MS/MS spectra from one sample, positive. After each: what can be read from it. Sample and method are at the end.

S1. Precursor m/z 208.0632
119.014:100
191.037:93 = C7H11O4S+ loss of NH3
190.054:50 = C7H12NO3S+ loss of H2O
208.065:43 = C7H14NO4S+ precursor
147.029:12
129.018:8 = C5H5O4+ loss of C2H9NS
193.033:8
76.012:6
128.039:6
135.050:6
143.088:6
158.042:6
144.029:5 = C5H6NO4+ loss of C2H8S
143.034:5 = C6H7O4+ loss of CH7NS
165.030:5
192.043:4
85.036:4
173.040:4
ID: Likely formula C7H13NO4S ([M+H]+, ion C7H14NO4S+). Likely class: Carboxylic acids and derivatives. RT = 0.3 min.
Candidates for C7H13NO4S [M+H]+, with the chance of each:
- Isobuteine, CC(CSCC(N)C(=O)O)C(=O)O (0.23)
- 4-[(2R)-2-amino-2-carboxyethyl]sulfanylbutanoic acid, NC(CSCCCC(=O)O)C(=O)O (in silico) (0.04)
- other (0.73)

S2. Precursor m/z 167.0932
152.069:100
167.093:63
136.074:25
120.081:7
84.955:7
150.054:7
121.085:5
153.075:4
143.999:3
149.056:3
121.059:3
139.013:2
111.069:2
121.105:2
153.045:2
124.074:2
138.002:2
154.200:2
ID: Ranked ion formulas (unconfirmed): C7H11N4O+ (score 0.53, explains 58%). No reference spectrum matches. RT = 2.6 min

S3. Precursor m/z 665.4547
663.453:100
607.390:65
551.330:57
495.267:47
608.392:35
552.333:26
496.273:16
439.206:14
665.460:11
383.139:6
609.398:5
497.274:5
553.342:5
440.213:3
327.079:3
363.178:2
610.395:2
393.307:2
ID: Best ion formula, uncertain: C42H64O4P+. What was isolated is the M+2 isotope of that ion. RT = 6.4 min

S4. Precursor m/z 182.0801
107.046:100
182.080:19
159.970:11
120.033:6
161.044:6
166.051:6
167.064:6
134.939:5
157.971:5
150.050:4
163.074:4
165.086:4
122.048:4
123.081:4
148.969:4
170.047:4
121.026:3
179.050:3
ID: Best ion formula, uncertain: C9H12NO3+. Much of the strong signal is not assigned to this ion. RT = 2.2 min

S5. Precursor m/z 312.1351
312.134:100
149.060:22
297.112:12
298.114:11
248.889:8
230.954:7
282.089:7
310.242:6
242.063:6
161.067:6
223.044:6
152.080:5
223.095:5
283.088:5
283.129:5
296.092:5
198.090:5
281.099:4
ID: The ion is C17H18N3O3+. A better scan would help confirm this. RT = 2.4 min

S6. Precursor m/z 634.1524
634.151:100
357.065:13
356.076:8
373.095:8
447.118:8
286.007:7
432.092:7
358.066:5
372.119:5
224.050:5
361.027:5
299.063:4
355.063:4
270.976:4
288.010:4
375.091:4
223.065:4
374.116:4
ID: Best ion formula, uncertain: C27H30NaO16+. What was isolated is the M+1 isotope of that ion. RT = 5.7 min

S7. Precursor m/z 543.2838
347.224:100 = C21H31O4+ loss of C6H12O7
331.222:66
313.220:62
271.206:62 = C19H27O+
365.230:43 = C21H33O5+ loss of C6H10O6
349.240:27 = C21H33O4+ loss of C6H10O7
332.227:25
348.222:18
141.014:17
329.232:17 = C18H33O5+
253.197:16 = C19H25+
489.256:15
299.171:15 = C12H27O8+
368.248:14
272.211:14
286.248:13
526.248:13
330.213:13
ID: Likely formula C27H42O11 ([M+H]+, ion C27H43O11+). RT = 3.0 min.
Candidates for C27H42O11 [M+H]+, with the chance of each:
- CC12CCC(OC3OC(C(=O)O)C(O)C(O)C3O)CC1CCC1C2C(=O)CC2(C)C1CCC2(O)C(O)CO (0.15)
- Cortolone-3-glucuronide, CC12CC(OC3OC(C(=O)O)C(O)C(O)C3O)CCC1CCC1C2C(=O)CC2(C)C1CCC2(O)C(O)CO (0.10)
- CC12CCC(O)CC1CCC1C2C(O)CC2(C)C1CCC2(O)C(=O)COC1OC(C(=O)O)C(O)C(O)C1O (0.04)
- other (0.71)

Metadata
Sample origin: Homo sapiens
Acquired on: maXis
Material: urine
Clinical group: healthy
Dataset: DrugMetabolism
